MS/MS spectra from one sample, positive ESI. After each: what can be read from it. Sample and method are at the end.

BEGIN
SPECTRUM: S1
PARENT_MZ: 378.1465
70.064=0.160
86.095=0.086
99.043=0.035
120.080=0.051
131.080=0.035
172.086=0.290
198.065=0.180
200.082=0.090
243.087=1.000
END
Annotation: Candidate ion formulas, none certain: C18H24N3O4S+, score 0.58. Top candidate: [M+H]+ of C18H23N3O4S. If C18H24N3O4S+: assigned ions: 200.082 C11H10N3O+, 198.065 C11H8N3O+, 172.086 C10H10N3+, 120.080 C8H10N+, 86.095 C5H12N+, 70.064 C4H8N+. tR 244 s.

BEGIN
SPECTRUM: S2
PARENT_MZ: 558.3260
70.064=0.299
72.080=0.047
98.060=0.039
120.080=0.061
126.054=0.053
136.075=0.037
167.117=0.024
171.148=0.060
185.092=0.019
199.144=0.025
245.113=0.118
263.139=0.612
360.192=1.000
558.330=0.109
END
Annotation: Likely CC(C)C(N)C(=O)NC(C(=O)N1CCCC1C(=O)N1CCCC1C(=O)NC(Cc1ccccc1)C(=O)O)C(C)C or a close isomer (C29H43N5O6, [M+H]+). Class: Polypeptides. tR 245 s.
Peak formulas, by exact mass: 70.064 = C4H8N+; 72.080 = C4H10N+; 120.080 = C8H10N+; 126.054 = C6H8NO2+; 171.148 = C9H19N2O+; 245.113 = C10H17N2O5+; 263.139 = C14H19N2O3+; 360.192 = C19H26N3O4+; 558.330 = C29H44N5O6+ precursor
Candidates for C29H43N5O6 [M+H]+, with the chance of each: CC(C)C(N)C(=O)NC(C(=O)N1CCCC1C(=O)N1CCCC1C(=O)NC(Cc1ccccc1)C(=O)O)C(C)C: 0.75; not listed: 0.25

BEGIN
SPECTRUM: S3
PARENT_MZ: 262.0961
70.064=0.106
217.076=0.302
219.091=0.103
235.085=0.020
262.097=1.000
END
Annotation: C16H12N3O+; most likely C16H11N3O as [M+H]+. No structure assigned. tR 257 s.
Peak formulas, by exact mass: 217.076 = C15H9N2+ (loss of CH3NO); 219.091 = C15H11N2+ (loss of HNCO); 235.085 = C15H11N2O+ (loss of HCN); 262.097 = C16H12N3O+ precursor

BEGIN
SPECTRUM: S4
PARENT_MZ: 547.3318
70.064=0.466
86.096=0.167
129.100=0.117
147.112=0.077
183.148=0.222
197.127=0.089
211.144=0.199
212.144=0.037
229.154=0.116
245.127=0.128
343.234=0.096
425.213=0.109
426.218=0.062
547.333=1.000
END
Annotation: Small ions: 86.096 C5H12N+, 70.064 C4H8N+. tR 267 s.

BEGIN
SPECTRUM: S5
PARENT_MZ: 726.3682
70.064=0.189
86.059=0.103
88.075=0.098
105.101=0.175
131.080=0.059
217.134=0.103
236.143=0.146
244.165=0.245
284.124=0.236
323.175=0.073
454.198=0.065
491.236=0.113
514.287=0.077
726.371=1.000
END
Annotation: Small ions: 105.101 C4H13N2O+, 88.075 C4H10NO+, 86.059 C4H8NO+, 70.064 C4H8N+. tR 272 s.

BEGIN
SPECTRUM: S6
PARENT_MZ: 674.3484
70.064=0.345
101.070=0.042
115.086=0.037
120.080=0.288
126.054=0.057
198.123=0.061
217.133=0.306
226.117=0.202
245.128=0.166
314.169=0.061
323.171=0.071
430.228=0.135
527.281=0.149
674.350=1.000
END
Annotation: Likely CC(C)C(NC(=O)C(CO)NC(=O)C(CCC(N)=O)NC(=O)C1CCCN1C(=O)C1CCCN1C(=O)C(N)Cc1ccccc1)C(=O)O or a close isomer (C32H47N7O9, [M+H]+). Class: Polypeptides. tR 278 s.
Peak formulas, by exact mass: 70.064 = C4H8N+; 101.070 = C4H9N2O+; 115.086 = C5H11N2O+; 120.080 = C8H10N+; 126.054 = C6H8NO2+; 198.123 = C9H16N3O2+; 217.133 = C13H17N2O+; 226.117 = C10H16N3O3+; 245.128 = C14H17N2O2+; 674.350 = C32H48N7O9+ precursor
Candidates for C32H47N7O9 [M+H]+, with the chance of each: CC(C)C(NC(=O)C(CO)NC(=O)C(CCC(N)=O)NC(=O)C1CCCN1C(=O)C1CCCN1C(=O)C(N)Cc1ccccc1)C(=O)O: 0.75; not listed: 0.25

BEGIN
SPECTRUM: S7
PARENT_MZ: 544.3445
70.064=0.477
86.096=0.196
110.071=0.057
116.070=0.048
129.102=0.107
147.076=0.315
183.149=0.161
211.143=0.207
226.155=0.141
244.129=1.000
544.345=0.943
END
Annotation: Small ions: 86.096 C5H12N+, 70.064 C4H8N+. tR 292 s.

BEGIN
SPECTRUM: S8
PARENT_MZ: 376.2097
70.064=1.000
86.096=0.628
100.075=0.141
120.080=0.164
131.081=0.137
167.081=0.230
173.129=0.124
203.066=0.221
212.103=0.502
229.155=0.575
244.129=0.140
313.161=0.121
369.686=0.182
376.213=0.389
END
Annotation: Neutral losses: C8H13NO5 to 173.129. Small ions: 86.096 C5H12N+, 70.064 C4H8N+. tR 296 s.

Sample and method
Organism or sample type: Burkholderia dolosa
Acquired on: impact II
Preparation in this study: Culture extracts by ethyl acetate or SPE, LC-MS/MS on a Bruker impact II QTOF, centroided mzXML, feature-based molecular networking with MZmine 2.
Treatment: untreated control
Time: 24 h
Strain: AU0645
Extract: solid-phase extraction
Medium: LB
Data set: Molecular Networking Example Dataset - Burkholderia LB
